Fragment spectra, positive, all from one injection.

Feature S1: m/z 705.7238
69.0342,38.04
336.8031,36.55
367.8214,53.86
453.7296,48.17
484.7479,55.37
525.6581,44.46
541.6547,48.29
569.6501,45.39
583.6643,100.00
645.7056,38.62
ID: Losses from the precursor: C2H4O2 to 645.7056. Small ions: 69.0342 C4H5O+. Eluted at 3.4 min.

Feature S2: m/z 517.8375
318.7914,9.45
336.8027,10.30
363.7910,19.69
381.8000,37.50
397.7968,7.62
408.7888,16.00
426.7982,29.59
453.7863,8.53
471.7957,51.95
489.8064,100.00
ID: Likely inorganic or metal-containing ion. Eluted at 3.7 min.

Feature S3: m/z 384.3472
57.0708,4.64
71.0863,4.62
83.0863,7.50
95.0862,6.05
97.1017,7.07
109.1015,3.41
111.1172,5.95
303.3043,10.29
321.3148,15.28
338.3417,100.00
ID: The ion is C23H46NO3+. Eluted at 3.3 min.

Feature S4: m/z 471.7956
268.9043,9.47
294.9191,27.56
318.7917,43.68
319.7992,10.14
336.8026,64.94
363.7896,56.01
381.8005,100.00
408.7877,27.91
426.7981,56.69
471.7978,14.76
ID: Likely inorganic or metal-containing ion. Eluted at 3.8 min.

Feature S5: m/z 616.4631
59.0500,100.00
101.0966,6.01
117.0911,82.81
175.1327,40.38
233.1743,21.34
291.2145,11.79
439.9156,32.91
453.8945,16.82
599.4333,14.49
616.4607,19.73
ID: Tentatively PPG (10), CC(O)COC(C)COC(C)COC(C)COC(C)COC(C)COC(C)COC(C)COC(C)COC(C)CO or a related isomer (C30H62O11, [M+NH4]+). This spectrum alone may not be enough to confirm it. Eluted at 3.4 min.
Assigned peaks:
  59.0500 C3H7O+
  101.0966 C6H13O+
  117.0911 C6H13O2+
  616.4607 precursor
Ranked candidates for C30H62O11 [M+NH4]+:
  PPG (10), CC(O)COC(C)COC(C)COC(C)COC(C)COC(C)COC(C)COC(C)COC(C)COC(C)CO (0.32)
  not listed (0.68)

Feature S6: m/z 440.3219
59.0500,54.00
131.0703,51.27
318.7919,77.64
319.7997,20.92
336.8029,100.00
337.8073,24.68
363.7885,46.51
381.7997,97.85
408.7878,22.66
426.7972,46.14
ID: Ion formula probably C21H46NO8+. This spectrum alone may not be enough to confirm it. Some main peaks are unassigned, so the spectrum may be mixed. Eluted at 3.5 min.

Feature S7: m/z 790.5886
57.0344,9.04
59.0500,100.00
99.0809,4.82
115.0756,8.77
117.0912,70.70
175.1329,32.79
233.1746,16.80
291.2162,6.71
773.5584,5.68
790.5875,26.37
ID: Tentatively CC(O)COC(C)COC(C)COC(C)COC(C)COC(C)COC(C)COC(C)COC(C)COC(C)COC(C)COC(C)COC(C)CO (C39H80O14, [M+NH4]+). Eluted at 3.4 min.
Assigned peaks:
  57.0344 C3H5O+
  59.0500 C3H7O+
  99.0809 C6H11O+
  115.0756 C6H11O2+
  117.0912 C6H13O2+
  175.1329 C9H19O3+
  790.5875 precursor
Ranked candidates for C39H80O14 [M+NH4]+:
  CC(O)COC(C)COC(C)COC(C)COC(C)COC(C)COC(C)COC(C)COC(C)COC(C)COC(C)COC(C)COC(C)CO (0.59)
  not listed (0.41)

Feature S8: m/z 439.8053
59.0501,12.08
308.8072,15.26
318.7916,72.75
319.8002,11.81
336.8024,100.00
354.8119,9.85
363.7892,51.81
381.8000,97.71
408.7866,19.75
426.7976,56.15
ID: Likely inorganic or metal-containing ion. Eluted at 3.5 min.

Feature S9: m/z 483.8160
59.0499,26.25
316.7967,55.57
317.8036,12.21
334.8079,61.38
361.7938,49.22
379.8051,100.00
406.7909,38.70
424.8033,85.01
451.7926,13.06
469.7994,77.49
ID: Likely inorganic or metal-containing ion. Eluted at 3.5 min.

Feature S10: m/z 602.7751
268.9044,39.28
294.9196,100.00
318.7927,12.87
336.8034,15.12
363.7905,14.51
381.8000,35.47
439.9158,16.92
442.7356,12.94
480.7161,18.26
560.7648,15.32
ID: Likely inorganic or metal-containing ion. Eluted at 3.4 min.

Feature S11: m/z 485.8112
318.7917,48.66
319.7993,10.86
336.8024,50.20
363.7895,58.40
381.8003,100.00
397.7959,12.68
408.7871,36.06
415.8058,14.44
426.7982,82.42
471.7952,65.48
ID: Likely inorganic or metal-containing ion. Eluted at 3.5 min.

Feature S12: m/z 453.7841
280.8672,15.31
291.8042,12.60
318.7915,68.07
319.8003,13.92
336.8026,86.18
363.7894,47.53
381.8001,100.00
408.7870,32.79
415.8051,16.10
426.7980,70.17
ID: Likely inorganic or metal-containing ion. Eluted at 3.7 min.

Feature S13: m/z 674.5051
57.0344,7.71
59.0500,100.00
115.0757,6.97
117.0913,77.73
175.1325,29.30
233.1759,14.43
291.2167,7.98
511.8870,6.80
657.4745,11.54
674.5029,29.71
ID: Likely PPG (11), CC(O)COC(C)COC(C)COC(C)COC(C)COC(C)COC(C)COC(C)COC(C)COC(C)COC(C)CO (C33H68O12, [M+NH4]+). Eluted at 3.8 min.
Assigned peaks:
  57.0344 C3H5O+
  59.0500 C3H7O+
  115.0757 C6H11O2+
  117.0913 C6H13O2+
  233.1759 C12H25O4+
  674.5029 precursor
Ranked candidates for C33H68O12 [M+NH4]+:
  PPG (11), CC(O)COC(C)COC(C)COC(C)COC(C)COC(C)COC(C)COC(C)COC(C)COC(C)COC(C)CO (0.71)
  not listed (0.29)

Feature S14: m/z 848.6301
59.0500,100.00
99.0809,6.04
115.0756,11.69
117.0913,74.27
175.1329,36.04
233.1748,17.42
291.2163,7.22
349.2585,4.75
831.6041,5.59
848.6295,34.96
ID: Tentatively CC(O)COC(C)COC(C)COC(C)COC(C)COC(C)COC(C)COC(C)COC(C)COC(C)COC(C)COC(C)COC(C)COC(C)CO or a related isomer (C42H86O15, [M+NH4]+). Eluted at 3.7 min.
Assigned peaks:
  59.0500 C3H7O+
  99.0809 C6H11O+
  115.0756 C6H11O2+
  117.0913 C6H13O2+
  175.1329 C9H19O3+
  848.6295 precursor
Ranked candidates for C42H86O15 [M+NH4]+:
  CC(O)COC(C)COC(C)COC(C)COC(C)COC(C)COC(C)COC(C)COC(C)COC(C)COC(C)COC(C)COC(C)COC(C)CO (0.46)
  not listed (0.54)

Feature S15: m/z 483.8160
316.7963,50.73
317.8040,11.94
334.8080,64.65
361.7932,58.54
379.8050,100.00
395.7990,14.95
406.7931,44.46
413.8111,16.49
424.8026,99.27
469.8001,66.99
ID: Likely inorganic or metal-containing ion. Eluted at 3.9 min.

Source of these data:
Sample origin: Natronolimnobius innermongolicus
Acquired on: Q Exactive
Strain: JCM 12255
Material: archaeal cells, intact polar lipids
Data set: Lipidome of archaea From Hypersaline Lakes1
